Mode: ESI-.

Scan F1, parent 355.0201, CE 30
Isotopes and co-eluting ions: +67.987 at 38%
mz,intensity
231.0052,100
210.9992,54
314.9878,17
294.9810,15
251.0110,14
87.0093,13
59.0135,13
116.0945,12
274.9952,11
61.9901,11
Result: By mass alone: 87.0093 C3H3O3-, 59.0135 C2H3O2-. It comes off at 26.3 min.

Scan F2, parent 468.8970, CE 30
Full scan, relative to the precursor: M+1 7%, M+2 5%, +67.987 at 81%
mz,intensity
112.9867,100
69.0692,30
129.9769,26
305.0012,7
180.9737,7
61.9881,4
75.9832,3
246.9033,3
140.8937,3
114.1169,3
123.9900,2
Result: Reads as salt cluster ion (C7H3O10F6Na3K-). Estimated probability 0.67. It comes off at 31.1 min.

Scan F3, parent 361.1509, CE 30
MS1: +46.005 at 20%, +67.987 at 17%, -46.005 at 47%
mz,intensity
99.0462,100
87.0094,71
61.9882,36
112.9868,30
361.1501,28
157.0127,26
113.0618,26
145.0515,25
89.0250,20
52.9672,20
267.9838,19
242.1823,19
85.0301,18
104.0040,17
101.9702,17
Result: By mass alone: 89.0250 C3H5O3-, 87.0094 C3H3O3-, 85.0301 C4H5O2-. It comes off at 33.0 min.

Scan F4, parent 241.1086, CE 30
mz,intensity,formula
173.0462,100,C7H9O5-
104.9549,83,
87.0094,74,C3H3O3-
241.1085,69,C12H17O5- (precursor)
197.1555,62,
197.1188,31,C11H17O3-
57.0343,27,C3H5O-
59.0136,25,C2H3O2-
153.0927,24,C9H13O2-
97.0670,10,
220.9846,10,
223.1345,9,
154.9937,9,
157.0089,9,
139.0774,8,C8H11O2-
85.0299,8,C4H5O2-
180.9927,8,
83.0507,8,C5H7O-
61.9882,7,
225.1495,7,
129.0567,7,C6H9O3-
218.9759,6,
99.0461,6,C5H7O2-
137.0027,6,
92.9965,6,
237.0209,6,
179.1447,5,
127.0411,5,C6H7O3-
Result: Ion formula probably C12H17O5-. This spectrum alone may not be enough to confirm it. Estimated probability 0.65. The spectrum may be mixed. It comes off at 31.6 min.

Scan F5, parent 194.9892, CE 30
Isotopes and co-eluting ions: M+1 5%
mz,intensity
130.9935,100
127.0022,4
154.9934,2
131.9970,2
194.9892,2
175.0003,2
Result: Ranked ion formulas (unconfirmed): C5H8O4PS- (score 0.14, explains 71%). It comes off at 28.8 min.

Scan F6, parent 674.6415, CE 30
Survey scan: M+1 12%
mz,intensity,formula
418.4058,100,C28H52NO-
237.2231,35,C16H29O-
263.2386,30,C18H31O-
375.3636,27,C26H47O-
392.3896,21,C26H50NO-
434.4019,19,C28H52NO2-
393.3742,18,C26H49O2-
644.6351,15,C43H82NO2-
674.6500,6,C44H84NO3- (precursor)
255.2327,6,C16H31O2-
419.4106,5,
150.9538,4,
560.1208,4,
123.1147,3,
141.0186,3,
80.9521,3,
98.0131,3,
224.8134,3,
Result: Tentatively the lipid Cer 44:2;O2 (C44H85NO3, [M-H]-). Estimated probability 0.60. It comes off at 26.3 min.

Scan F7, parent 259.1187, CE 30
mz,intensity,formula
174.9994,100,
87.0094,99,C3H3O3-
259.1186,76,C12H19O6- (precursor)
59.0137,48,C2H3O2-
154.9937,47,
70.0381,17,
99.0461,14,C5H7O2-
111.0825,13,C7H11O-
73.0296,12,C3H5O2-
196.9846,8,
209.2684,7,
63.8920,6,
112.9116,6,
239.0125,6,
151.0762,6,C9H11O2-
195.0056,6,
109.8577,6,
58.0485,5,
89.9628,5,
Result: Ion formula probably C12H19O6-. This ion alone may not settle the call. Estimated probability 0.84. The spectrum may be mixed. It comes off at 28.2 min.

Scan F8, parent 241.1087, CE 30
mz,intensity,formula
241.1086,100,C12H17O5- (precursor)
173.0462,97,C7H9O5-
87.0094,65,C3H3O3-
197.1552,59,
197.1189,45,C11H17O3-
157.0089,45,
59.0136,37,C2H3O2-
220.9852,31,
137.0030,28,
127.0410,26,C6H7O3-
153.0928,26,C9H13O2-
180.9929,24,
111.0462,21,C6H7O2-
57.0343,20,C3H5O-
223.1348,11,
139.0776,10,
154.9935,10,
92.9967,9,
197.1917,9,
97.0670,8,
177.0154,8,
83.0507,8,C5H7O-
179.1085,8,C11H15O2-
200.9980,7,
109.0668,7,C7H9O-
99.0463,7,
71.0139,7,C3H3O2-
61.9881,7,
Result: Ion formula probably C12H17O5-. This spectrum alone may not be enough to confirm it. Estimated probability 0.62. The spectrum may be mixed. It comes off at 26.6 min.

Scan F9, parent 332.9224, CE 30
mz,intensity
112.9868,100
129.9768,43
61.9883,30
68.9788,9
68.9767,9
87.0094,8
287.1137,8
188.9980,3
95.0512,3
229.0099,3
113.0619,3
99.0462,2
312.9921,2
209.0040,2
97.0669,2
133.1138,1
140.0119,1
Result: Reads as inorganic or metal-containing ion. Estimated probability 0.80. The spectrum may be mixed. It comes off at 31.5 min.

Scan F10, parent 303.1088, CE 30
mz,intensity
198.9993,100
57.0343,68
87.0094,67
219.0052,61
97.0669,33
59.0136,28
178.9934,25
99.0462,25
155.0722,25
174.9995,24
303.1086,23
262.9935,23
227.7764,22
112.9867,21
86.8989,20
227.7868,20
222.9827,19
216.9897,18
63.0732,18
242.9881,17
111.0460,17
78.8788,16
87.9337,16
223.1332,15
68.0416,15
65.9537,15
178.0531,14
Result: Ion formula probably C13H19O8-. Much of the strong signal is not assigned to this ion. The spectrum may be mixed. It comes off at 27.1 min.

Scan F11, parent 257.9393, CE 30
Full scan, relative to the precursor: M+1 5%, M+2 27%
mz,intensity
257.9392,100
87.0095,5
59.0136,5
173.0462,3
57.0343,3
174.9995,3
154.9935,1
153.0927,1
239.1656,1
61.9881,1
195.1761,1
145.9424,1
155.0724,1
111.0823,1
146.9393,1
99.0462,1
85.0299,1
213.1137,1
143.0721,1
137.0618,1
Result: By mass alone: 57.0343 C3H5O-. It comes off at 26.3 min.

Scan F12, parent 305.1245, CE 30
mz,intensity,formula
87.0093,100,C3H3O3-
201.0151,38,
181.0088,32,
244.9842,19,
99.0462,19,C5H7O2-
220.9843,17,
264.9901,14,
95.0512,14,C6H7O-
201.0769,12,C9H13O5-
139.0774,12,C8H11O2-
224.9982,12,
170.9886,12,
57.0343,11,C3H5O-
154.9939,11,
97.0669,11,C6H9O-
221.0207,11,
192.9898,10,
259.1560,10,
112.9868,9,
55.9772,7,
Result: Ion formula probably C13H21O8-. This ion alone may not settle the call. Estimated probability 0.79. The spectrum may be mixed. It comes off at 26.4 min.

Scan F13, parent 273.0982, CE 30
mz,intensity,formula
59.0137,100,C2H3O2-
213.0775,81,C10H13O5-
273.0980,59,C12H17O7- (precursor)
87.0094,55,C3H3O3-
169.0091,44,
57.0343,29,C3H5O-
169.0878,23,C9H13O3-
189.0152,20,
232.9846,19,
125.0619,14,C7H9O2-
212.9987,9,
127.0410,9,C6H7O3-
192.9924,8,
113.0617,8,C6H9O2-
228.9897,7,
73.0297,7,C3H5O2-
97.0669,6,C6H9O-
92.9966,6,
111.0825,6,C7H11O-
226.9974,6,
231.0870,6,C10H15O6-
255.0876,5,C12H15O6-
233.0037,5,
99.0461,5,C5H7O2-
94.9957,5,
85.0300,5,C4H5O2-
167.0725,5,
123.0824,4,C8H11O-
Result: Ion formula C12H17O7-; adduct and structure open. This scan alone may not settle the call. Estimated probability 0.97. The spectrum may be mixed. It comes off at 26.7 min.

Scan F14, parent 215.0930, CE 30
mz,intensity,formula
215.0929,100,C10H15O5- (precursor)
171.1035,67,C9H15O3-
59.0136,50,C2H3O2-
197.1189,29,
153.1295,23,
125.0980,20,C8H13O-
153.0929,15,C9H13O2-
57.0343,12,C3H5O-
71.0138,12,C3H3O2-
111.0461,11,C6H7O2-
113.0619,11,
85.0300,11,C4H5O2-
87.0092,11,C3H3O3-
169.1603,9,
127.0775,9,C7H11O2-
73.0297,8,C3H5O2-
194.9879,5,
97.0669,5,C6H9O-
144.9928,4,
99.0461,4,C5H7O2-
83.0506,4,C5H7O-
127.0411,4,C6H7O3-
135.0827,4,
129.0565,3,C6H9O3-
109.0666,3,C7H9O-
Result: Ion formula probably C10H15O5-. Estimated probability 0.84. The spectrum may be mixed. It comes off at 26.9 min.

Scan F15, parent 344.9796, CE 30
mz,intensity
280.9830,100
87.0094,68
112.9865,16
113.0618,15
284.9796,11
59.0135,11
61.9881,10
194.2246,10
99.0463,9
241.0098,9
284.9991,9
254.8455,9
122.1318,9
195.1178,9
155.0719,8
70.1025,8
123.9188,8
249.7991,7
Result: By mass alone: 87.0094 C3H3O3-, 59.0135 C2H3O2-. The spectrum may be mixed. It comes off at 27.1 min.

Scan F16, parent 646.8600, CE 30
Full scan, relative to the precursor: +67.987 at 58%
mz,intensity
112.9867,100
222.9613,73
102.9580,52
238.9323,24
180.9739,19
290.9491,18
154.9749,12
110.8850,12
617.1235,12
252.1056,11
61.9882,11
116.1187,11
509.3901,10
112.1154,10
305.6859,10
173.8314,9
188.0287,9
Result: Reads as inorganic or metal-containing ion. Estimated probability 0.65. It comes off at 32.3 min.

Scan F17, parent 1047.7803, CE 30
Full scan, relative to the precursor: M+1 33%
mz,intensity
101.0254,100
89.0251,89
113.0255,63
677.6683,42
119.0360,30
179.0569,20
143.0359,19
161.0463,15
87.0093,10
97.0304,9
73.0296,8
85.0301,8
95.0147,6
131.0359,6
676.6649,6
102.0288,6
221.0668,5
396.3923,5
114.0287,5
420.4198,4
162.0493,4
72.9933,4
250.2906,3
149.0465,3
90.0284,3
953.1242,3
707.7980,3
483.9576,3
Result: Likely the lipid Hex2Cer 44:1;O2 (C56H107NO13, [M+HCOO]-). What was isolated is the M+1 isotope of that ion. Estimated probability 0.86. It comes off at 26.5 min.

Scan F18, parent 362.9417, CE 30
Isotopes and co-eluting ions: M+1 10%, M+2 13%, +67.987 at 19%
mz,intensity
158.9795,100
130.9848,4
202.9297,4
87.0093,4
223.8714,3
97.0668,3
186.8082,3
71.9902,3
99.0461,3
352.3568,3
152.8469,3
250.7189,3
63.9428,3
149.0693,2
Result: Reads as inorganic or metal-containing ion. Estimated probability 0.80. It comes off at 32.3 min.

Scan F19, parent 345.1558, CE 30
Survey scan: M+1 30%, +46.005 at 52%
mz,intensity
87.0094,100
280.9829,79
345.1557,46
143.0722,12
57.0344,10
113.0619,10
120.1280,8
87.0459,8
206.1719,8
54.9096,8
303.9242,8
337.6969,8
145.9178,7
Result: By mass alone: 143.0722 C7H11O3-, 87.0459 C4H7O2-, 87.0094 C3H3O3-, 57.0344 C3H5O-. It comes off at 26.5 min.

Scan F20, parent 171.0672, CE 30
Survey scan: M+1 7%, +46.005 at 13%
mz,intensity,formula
127.0775,100,C7H11O2-
171.0671,26,C8H11O4- (precursor)
102.9578,15,
103.0411,14,C4H7O3-
109.0669,12,C7H9O-
61.9882,9,
113.0255,8,C5H5O3-
127.1138,8,
150.9896,7,
111.0825,7,
59.0136,6,C2H3O2-
153.0928,6,
83.0507,6,C5H7O-
112.9867,5,
128.0809,4,
142.9936,3,
57.0344,2,
104.9970,2,
153.0564,2,
71.0503,2,
76.9579,2,
103.0045,2,
128.1096,2,
73.0296,1,
127.0410,1,
74.9621,1,
129.0567,1,
85.0302,1,
Result: Ion formula probably C8H11O4-. This spectrum alone may not be enough to confirm it. Estimated probability 0.65. It comes off at 30.0 min.

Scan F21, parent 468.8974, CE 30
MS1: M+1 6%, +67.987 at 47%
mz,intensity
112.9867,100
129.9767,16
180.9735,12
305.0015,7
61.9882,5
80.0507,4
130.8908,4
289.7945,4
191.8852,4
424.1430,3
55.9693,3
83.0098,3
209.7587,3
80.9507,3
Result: Reads as salt cluster ion (C7H3O10F6Na3K-). Estimated probability 0.67. It comes off at 30.5 min.

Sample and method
Species: Homo sapiens
Mass spectrometer: Thermo Q Exactive Orbitrap
Preparation in this study: Cells scraped, lipids extracted with methanol/MTBE/water, upper phase dried; reversed-phase C18 LC on Thermo Q Exactive Orbitrap with positive/negative polarity switching.
Material: pancreatic cancer cells
Extract: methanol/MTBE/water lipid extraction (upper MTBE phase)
Strain: MiaPaCa-2
Run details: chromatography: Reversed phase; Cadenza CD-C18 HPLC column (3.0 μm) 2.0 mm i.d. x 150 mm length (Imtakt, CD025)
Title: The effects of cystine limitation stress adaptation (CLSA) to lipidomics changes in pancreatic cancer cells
